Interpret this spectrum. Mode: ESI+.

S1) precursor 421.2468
86.097 : 100 C5H12N+,
101.071 : 7 C4H9N2O+,
120.081 : 26 C8H10N+,
129.066 : 5 C5H9N2O2+,
180.102 : 41 C10H14NO2+,
197.129 : 5 C10H17N2O2+,
242.150 : 8 C11H20N3O3+,
293.186 : 10 C16H25N2O3+
Interpretation: Likely formula C21H32N4O5 ([M+H]+, ion C21H33N4O5+). A better scan would help confirm this. RT 176 s.

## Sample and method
Sample origin: Zea mays
Mass spectrometer: Q-Exactive
Preparation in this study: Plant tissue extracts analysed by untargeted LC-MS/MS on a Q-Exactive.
Treatment: uninoculated control
Material: seed
Time: time point T1
Title: Corn Time Laps II
